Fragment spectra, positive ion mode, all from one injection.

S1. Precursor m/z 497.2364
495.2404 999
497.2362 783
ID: The ion is C20H42KO11+. This ion alone may not settle the call. Some main peaks are unassigned, so the spectrum may be mixed. Retention time: 2.7 min.

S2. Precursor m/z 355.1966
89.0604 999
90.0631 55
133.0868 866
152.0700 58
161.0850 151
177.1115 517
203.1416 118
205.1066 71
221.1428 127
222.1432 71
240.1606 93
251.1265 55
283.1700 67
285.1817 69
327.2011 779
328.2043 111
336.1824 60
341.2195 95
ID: Likely formula C15H30O9 ([M+H]+, ion C15H31O9+). A better scan would help confirm this. Retention time: 2.6 min.
Peak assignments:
  m/z 327.2011 C14H31O8+ (CO lost)
  m/z 251.1265 C14H19O4+
  m/z 205.1066 C9H17O5+
  m/z 203.1416 C14H19O+
  m/z 89.0604 C4H9O2+
Structure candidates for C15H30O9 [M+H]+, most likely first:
  O=C(O)CCOCCOCCOCCOCCOCCOCCO 0.24
  COC(=O)COCCOCCOCCOCCOCCOCCO 0.08
  COCC(=O)OCCOCCOCCOCCOCCOCCO 0.04
  none of these 0.64

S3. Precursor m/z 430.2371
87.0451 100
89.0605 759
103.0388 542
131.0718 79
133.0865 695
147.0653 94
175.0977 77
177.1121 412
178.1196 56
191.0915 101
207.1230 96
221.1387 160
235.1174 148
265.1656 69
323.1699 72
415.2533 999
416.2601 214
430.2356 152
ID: Fragments with one fitting formula: 103.0388 C4H7O3+, 89.0605 C4H9O2+. Retention time: 2.6 min.

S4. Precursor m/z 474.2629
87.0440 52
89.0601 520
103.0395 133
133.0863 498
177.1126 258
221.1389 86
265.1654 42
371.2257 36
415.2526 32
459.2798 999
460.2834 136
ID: Fragments with one fitting formula: 103.0395 C4H7O3+, 89.0601 C4H9O2+, 87.0440 C4H7O2+. Retention time: 2.7 min.

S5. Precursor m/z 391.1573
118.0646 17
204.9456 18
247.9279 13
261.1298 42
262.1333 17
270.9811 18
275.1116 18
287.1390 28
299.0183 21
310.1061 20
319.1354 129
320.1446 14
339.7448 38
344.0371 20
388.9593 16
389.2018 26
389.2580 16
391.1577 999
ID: Best ion formula, uncertain: C22H20FN4O2+. A better scan would help confirm this. Retention time: 2.6 min.

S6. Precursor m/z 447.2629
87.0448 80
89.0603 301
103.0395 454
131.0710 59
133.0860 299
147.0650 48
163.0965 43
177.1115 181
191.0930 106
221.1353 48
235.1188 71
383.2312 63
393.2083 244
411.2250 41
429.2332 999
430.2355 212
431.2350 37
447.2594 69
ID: Fragments with one fitting formula: 131.0710 C6H11O3+, 103.0395 C4H7O3+, 89.0603 C4H9O2+, 87.0448 C4H7O2+. Retention time: 2.6 min.

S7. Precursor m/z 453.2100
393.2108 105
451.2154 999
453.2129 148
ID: The ion is C18H38KO10+. This ion alone may not settle the call. Some main peaks are unassigned, so the spectrum may be mixed. Retention time: 2.6 min.

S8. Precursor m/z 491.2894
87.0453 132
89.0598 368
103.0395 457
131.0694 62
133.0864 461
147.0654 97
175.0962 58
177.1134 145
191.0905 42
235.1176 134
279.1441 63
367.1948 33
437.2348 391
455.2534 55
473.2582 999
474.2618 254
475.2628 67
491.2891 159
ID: Best ion formula, uncertain: C28H44O5P+. The call may need more than this one scan. Retention time: 2.7 min.

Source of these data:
Organism: Homo sapiens
Acquired on: maXis impact HD
Preparation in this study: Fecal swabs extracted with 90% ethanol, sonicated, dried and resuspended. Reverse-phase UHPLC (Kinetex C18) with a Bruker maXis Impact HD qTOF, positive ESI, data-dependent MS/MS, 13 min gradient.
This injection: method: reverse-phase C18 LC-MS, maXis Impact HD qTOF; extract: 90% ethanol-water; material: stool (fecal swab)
Dataset: American Gut Phase 1 - Metabolomics
Accession: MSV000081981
